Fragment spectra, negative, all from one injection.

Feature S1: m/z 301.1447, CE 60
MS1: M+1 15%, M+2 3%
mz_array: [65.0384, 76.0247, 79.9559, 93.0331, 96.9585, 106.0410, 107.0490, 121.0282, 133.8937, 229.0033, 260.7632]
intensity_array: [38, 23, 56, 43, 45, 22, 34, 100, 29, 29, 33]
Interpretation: Ion formula C18H21O4-; adduct and structure open. Some main peaks are unassigned, so the spectrum may be mixed. It comes off at 3.7 min.

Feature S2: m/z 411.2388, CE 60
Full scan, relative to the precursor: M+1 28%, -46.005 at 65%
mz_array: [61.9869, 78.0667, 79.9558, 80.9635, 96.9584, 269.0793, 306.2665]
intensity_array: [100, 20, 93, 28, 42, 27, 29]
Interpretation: Best ion formula, uncertain: C22H35O7-. This scan alone may not settle the call. Some main peaks are unassigned, so the spectrum may be mixed. It comes off at 3.6 min.

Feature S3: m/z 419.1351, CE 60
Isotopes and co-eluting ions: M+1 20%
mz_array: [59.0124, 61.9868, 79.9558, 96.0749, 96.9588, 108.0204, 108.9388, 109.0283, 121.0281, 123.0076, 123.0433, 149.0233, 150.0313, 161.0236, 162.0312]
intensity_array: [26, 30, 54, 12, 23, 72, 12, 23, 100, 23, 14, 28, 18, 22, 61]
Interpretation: Low-mass fragments fit 162.0312 C7H4N3O2-, 150.0313 C6H4N3O2-, 108.0204 C4H2N3O-. It comes off at 3.6 min.

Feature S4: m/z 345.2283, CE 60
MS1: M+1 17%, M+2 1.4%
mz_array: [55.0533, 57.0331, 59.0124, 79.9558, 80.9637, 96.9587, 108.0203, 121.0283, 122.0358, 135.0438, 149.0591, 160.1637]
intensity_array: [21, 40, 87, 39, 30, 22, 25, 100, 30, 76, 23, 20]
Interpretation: Best ion formula, uncertain: C18H33O6-. This scan alone may not settle the call. It comes off at 3.6 min.

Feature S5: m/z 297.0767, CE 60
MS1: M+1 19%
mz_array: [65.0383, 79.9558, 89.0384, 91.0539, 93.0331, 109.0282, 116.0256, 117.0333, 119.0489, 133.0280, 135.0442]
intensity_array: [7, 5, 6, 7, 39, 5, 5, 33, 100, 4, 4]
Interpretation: Best ion formula, uncertain: C17H13O5-. Another ion of the same compound would help confirm this. It comes off at 3.6 min.

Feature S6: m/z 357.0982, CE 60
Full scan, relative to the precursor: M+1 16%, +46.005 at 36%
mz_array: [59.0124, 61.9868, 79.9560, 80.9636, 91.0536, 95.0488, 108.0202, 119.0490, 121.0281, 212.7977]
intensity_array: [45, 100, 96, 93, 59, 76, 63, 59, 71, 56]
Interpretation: Best ion formula, uncertain: C19H17O7-. This scan alone may not settle the call. Some main peaks are unassigned, so the spectrum may be mixed. It comes off at 3.5 min.

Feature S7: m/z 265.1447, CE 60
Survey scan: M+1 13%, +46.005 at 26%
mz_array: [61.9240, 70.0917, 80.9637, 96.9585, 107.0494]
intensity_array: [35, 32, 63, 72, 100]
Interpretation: Best ion formula, uncertain: C15H21O4-. Some main peaks are unassigned, so the spectrum may be mixed. It comes off at 3.6 min.

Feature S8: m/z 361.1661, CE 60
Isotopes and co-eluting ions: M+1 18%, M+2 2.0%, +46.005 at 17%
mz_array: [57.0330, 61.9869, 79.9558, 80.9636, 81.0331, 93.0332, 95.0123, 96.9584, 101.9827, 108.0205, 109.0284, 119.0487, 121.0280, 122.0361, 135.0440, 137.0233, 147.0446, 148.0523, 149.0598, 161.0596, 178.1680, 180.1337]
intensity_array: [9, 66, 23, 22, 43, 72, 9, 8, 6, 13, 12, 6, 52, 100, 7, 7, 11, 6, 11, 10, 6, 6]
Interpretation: Ion formula C20H25O6-; adduct and structure open. It comes off at 3.6 min.

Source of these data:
Sample origin: Rattus norvegicus
Mass spectrometer: Thermo Q Exactive Orbitrap
Treatment: normal saline (CCl4 model control)
Material: feces
Health: CCl4-induced liver fibrosis
Time: 2 weeks
Sample: concentration: 0.90%
Dataset: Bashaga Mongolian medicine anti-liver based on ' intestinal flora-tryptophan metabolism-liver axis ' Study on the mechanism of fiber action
